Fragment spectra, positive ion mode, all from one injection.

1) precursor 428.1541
msms = {84.0407: 11, 119.0886: 7, 122.0947: 7, 129.0574: 16, 134.0943: 8, 143.0910: 11, 147.0638: 30, 157.0671: 8, 169.0717: (8, "C5H13O6+"), 171.0327: 7, 175.0421: 11, 175.0769: (8, "C11H11O2+"), 180.1019: (100, "C10H14NO2+"), 191.0330: (10, "C10H7O4+"), 192.0891: 7, 195.1000: (8, "C11H15O3+"), 203.0735: 8, 213.0873: 7, 226.2603: 7, 229.0878: (17, "C14H13O3+"), 230.0918: 12, 245.0816: (8, "C14H13O4+"), 251.1292: (18, "C14H19O4+"), 264.0939: 18, 264.1269: 8, 269.0798: (7, "C16H13O4+"), 302.1014: (8, "C16H16NO5+"), 308.0803: 8, 308.1402: 8, 345.0391: 8, 349.1365: 7, 381.2222: 8, 391.1315: 10, 396.1304: (8, "C18H22NO9+"), 409.1770: 9, 426.1209: 8}
Annotation: Tentative composition C19H26NO10+. A better scan would help confirm this. RT = 2.3 min

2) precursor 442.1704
msms = {85.0284: (6, "C4H5O2+"), 148.0874: 3, 149.0621: 5, 173.9751: 3, 175.0377: (17, "C10H7O3+"), 177.1293: 9, 178.1216: 3, 184.0897: 4, 187.0368: 4, 197.1470: 4, 200.9720: 4, 203.0577: 20, 203.1827: 5, 207.0595: 5, 218.0717: 3, 219.0464: 4, 227.0722: (7, "C14H11O3+"), 243.0637: (4, "C14H11O4+"), 245.0801: (100, "C14H13O4+"), 246.0248: 3, 246.0842: 8, 250.0588: 4, 261.0676: 6, 266.0640: 5, 273.0183: 4, 273.0740: 7, 282.1523: 6, 285.1581: 4, 301.0474: 5, 319.0485: 4, 386.1226: 3, 407.1342: (48, "C20H23O9+"), 408.1357: 17, 424.1518: 4, 439.2322: 4, 442.1717: (4, "precursor")}
Annotation: Tentative composition C20H28NO10+. RT = 2.5 min

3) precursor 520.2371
msms = {85.0278: (58, "C4H5O2+"), 105.0614: 9, 129.0537: (24, "C6H9O3+"), 133.0972: 17, 145.0530: 10, 147.0656: (64, "C6H11O4+"), 159.1216: 12, 163.0770: 32, 164.0909: (44, "C6H14NO4+"), 167.0694: (27, "C9H11O3+"), 168.0706: 9, 170.0724: 10, 177.0789: 10, 187.0725: 18, 192.1443: 16, 195.1016: (100, "C11H15O3+"), 196.1016: 11, 203.1803: (9, "C15H23+"), 204.0827: (10, "C15H10N+"), 207.1080: 12, 217.0860: (12, "C13H13O3+"), 221.1154: (10, "C13H17O3+"), 237.1717: 10, 237.1840: (10, "C15H25O2+"), 259.0977: (12, "C15H15O4+"), 274.0675: 10, 275.0865: 17, 301.1388: 11, 305.1179: 9, 305.1436: 21, 323.1543: 17, 326.1409: 29, 341.1590: (33, "C17H25O7+"), 341.2016: 10, 423.0512: 9, 520.2437: (19, "precursor")}
Annotation: Tentative composition C23H38NO12+. RT = 3.0 min

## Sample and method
Source: Citrus sinensis
Instrument: maXis 4G
Preparation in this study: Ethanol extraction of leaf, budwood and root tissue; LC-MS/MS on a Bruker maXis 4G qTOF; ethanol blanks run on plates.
Extract: ethanol
Genotype: rootstock Swingle
Material: Roots
Strain: Hamlin scion
Disease rating: 3
Health: Sick
Setting: orchard grove
Study: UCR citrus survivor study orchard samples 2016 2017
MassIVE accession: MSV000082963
